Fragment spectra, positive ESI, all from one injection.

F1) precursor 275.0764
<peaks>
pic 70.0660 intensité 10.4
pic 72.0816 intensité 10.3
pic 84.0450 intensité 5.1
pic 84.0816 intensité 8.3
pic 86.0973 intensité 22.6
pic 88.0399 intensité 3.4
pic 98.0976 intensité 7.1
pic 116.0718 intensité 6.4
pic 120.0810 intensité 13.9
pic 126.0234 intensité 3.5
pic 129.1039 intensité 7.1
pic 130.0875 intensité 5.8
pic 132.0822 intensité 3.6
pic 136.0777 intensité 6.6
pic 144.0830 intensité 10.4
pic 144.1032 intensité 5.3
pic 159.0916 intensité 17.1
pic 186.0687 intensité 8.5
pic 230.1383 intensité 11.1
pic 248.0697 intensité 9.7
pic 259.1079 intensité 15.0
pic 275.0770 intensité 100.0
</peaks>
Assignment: Small ions: 120.0810 C8H10N+, 116.0718 C5H10NO2+, 88.0399 C3H6NO2+, 84.0816 C5H10N+, 84.0450 C4H6NO+, 72.0816 C4H10N+, 70.0660 C4H8N+. Often a marker: 120.0810 (phenylalanine immonium), 84.0816 (lysine or pipecolate immonium), 84.0450 (glutamate or glutamine fragment); isomers are possible. RT 82 s.

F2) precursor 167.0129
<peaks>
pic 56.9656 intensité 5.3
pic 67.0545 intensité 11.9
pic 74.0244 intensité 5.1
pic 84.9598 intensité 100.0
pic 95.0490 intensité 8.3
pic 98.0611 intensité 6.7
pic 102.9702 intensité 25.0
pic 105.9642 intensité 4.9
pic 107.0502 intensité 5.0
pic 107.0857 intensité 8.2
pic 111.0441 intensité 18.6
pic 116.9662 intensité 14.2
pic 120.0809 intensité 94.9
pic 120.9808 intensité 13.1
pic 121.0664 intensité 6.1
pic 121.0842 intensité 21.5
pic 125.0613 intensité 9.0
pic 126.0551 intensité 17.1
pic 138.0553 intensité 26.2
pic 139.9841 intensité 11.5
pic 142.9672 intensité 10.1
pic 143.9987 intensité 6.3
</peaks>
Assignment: Reads as inorganic or metal-containing ion. (p = 0.80). RT 84 s.

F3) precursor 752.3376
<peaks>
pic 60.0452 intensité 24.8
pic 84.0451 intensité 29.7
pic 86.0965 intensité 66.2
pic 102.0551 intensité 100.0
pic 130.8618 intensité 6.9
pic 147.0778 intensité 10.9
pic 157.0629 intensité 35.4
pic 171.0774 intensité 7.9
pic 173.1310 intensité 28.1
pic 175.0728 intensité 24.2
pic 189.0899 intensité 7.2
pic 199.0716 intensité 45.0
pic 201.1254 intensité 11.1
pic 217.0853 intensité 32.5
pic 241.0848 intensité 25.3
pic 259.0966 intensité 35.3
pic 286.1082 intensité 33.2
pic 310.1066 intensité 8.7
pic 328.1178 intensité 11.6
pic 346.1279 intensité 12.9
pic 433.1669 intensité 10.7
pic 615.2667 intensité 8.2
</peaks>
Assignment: Best ion formula, uncertain: C29H50N7O16+. (p = 0.62). RT 81 s.
Peak formulas, by exact mass: 217.0853 C13H13O3+ | 201.1254 C12H15N3+• | 175.0728 C7H7N6+ | 171.0774 C7H11N2O3+ | 157.0629 C9H7N3+• | 102.0551 C4H8NO2+ | 86.0965 C5H12N+ | 84.0451 C4H6NO+ | 60.0452 C2H6NO+

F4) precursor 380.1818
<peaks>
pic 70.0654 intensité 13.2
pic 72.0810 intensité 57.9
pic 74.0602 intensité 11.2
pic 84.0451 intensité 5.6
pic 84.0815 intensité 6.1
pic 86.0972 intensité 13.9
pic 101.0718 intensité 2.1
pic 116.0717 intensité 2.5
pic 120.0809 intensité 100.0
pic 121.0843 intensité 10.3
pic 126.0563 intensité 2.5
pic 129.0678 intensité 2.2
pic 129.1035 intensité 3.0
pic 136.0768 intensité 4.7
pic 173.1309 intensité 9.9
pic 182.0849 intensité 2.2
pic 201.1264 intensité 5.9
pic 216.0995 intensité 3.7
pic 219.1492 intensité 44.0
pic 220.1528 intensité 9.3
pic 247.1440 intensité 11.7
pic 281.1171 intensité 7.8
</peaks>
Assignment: Likely Val-Phe-Asp, CC(C)C(N)C(=O)NC(Cc1ccccc1)C(=O)NC(CC(=O)O)C(=O)O or a close isomer (C18H25N3O6, [M+H]+). Class: Polypeptides. (p = 0.71). RT 83 s.
Candidates for C18H25N3O6 [M+H]+, with the chance of each: Val-Phe-Asp, CC(C)C(N)C(=O)NC(Cc1ccccc1)C(=O)NC(CC(=O)O)C(=O)O 71% | other 29%
Peak formulas, by exact mass: 247.1440 C14H19N2O2+ | 219.1492 C13H19N2O+ | 136.0768 C8H10NO+ | 120.0809 C8H10N+ | 86.0972 C5H12N+ | 84.0815 C5H10N+ | 84.0451 C4H6NO+ | 74.0602 C3H8NO+ | 72.0810 C4H10N+ | 70.0654 C4H8N+

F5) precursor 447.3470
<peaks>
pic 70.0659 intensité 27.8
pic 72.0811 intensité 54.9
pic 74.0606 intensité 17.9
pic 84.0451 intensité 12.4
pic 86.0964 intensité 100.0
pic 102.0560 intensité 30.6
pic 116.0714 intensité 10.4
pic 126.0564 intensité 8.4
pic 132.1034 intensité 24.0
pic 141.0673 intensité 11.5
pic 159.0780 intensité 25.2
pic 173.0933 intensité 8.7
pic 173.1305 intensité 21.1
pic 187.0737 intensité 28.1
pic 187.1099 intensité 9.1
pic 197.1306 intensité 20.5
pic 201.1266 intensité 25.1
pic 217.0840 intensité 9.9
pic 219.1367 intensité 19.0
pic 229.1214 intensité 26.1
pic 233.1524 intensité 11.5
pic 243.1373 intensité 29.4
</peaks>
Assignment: Small ions: 116.0714 C5H10NO2+, 102.0560 C4H8NO2+, 86.0964 C5H12N+, 84.0451 C4H6NO+, 74.0606 C3H8NO+, 72.0811 C4H10N+, 70.0659 C4H8N+. Often a marker: 86.0964 (leucine or isoleucine immonium), 70.0659 (proline immonium); isomers are possible. RT 84 s.

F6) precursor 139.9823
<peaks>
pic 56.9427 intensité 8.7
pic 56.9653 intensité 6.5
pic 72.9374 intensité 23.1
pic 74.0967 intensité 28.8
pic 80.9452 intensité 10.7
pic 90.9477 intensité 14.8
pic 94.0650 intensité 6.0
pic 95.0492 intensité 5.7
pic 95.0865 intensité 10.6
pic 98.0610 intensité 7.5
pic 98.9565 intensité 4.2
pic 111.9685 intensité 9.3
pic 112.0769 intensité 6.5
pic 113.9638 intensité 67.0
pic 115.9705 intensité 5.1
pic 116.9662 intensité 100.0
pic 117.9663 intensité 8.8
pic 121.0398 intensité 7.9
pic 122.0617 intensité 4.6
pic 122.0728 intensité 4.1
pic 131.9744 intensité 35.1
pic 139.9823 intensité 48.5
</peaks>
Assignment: Reads as inorganic or metal-containing ion. (p = 0.80). RT 83 s.

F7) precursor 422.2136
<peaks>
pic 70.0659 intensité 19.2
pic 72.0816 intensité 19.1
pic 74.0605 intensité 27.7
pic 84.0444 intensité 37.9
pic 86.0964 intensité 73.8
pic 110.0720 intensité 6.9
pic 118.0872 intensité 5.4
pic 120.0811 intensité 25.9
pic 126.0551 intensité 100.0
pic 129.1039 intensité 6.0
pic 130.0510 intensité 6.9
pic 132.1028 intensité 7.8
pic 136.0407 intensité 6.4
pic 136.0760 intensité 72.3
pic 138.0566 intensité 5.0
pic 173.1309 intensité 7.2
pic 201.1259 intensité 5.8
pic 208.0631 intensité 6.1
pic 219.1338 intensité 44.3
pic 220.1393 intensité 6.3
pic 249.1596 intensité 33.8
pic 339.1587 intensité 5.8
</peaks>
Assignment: Best ion formula, uncertain: C17H32N3O9+. Another ion of the same compound would help confirm this. (p = 0.70). RT 81 s.
Peak formulas, by exact mass: 249.1596 C14H21N2O2+ | 219.1338 C9H19N2O4+ | 136.0760 C8H10NO+ | 132.1028 C6H14NO2+ | 130.0510 C5H8NO3+ | 126.0551 C6H8NO2+ | 120.0811 C8H10N+ | 118.0872 C5H12NO2+ | 110.0720 C5H8N3+ | 86.0964 C5H12N+ | 84.0444 C4H6NO+ | 74.0605 C3H8NO+ | 72.0816 C4H10N+ | 70.0659 C4H8N+

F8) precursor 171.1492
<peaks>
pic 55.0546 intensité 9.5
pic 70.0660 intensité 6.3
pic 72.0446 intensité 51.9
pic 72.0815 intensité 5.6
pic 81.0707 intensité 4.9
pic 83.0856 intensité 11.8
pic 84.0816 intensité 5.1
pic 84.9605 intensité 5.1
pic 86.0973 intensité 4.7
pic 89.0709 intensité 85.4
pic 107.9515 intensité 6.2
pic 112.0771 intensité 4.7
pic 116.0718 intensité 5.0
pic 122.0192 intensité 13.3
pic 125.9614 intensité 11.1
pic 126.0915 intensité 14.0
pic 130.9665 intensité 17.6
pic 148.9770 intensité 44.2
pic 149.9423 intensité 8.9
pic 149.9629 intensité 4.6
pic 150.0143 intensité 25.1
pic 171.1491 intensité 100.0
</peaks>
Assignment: [M+H]+ of C9H18N2O; best candidate, uncertain: 3-Cyclohexyl-1,1-dimethylurea, CN(C)C(=O)NC1CCCCC1. (p = 0.60). RT 82 s.
Candidates for C9H18N2O [M+H]+, with the chance of each: 3-Cyclohexyl-1,1-dimethylurea, CN(C)C(=O)NC1CCCCC1 60% | other 40%
Peak formulas, by exact mass: 171.1491 C9H19N2O+ (precursor) | 126.0915 C7H12NO+ (C2H7N lost) | 89.0709 C3H9N2O+ (C6H10 lost) | 86.0973 C5H12N+ (C4H7NO lost) | 84.0816 C5H10N+ (C4H9NO lost) | 83.0856 C6H11+ (C3H8N2O lost) | 81.0707 C6H9+ (C3H10N2O lost) | 72.0815 C4H10N+ (C5H9NO lost) | 72.0446 C3H6NO+ (C6H13N lost) | 70.0660 C4H8N+ | 55.0546 C4H7+

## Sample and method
Source: Mus musculus
MS platform: Q-Exactive
Preparation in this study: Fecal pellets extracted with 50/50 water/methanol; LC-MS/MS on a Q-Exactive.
Time: collection 10
Setting: In chamber
Material: feces
Latitude and longitude as deposited: 32.84 N, 117.26 W
Medium: high-fat diet
Genotype: LDLR knockout
Cage: 5
Treatment: intermittent hypoxia (IHH)
Dose: 6 weeks
Extract: 50/50 water/methanol
Dataset: Mouse Fecal Metabolites
Keywords: Mouse, Fecal, Feces
Accession: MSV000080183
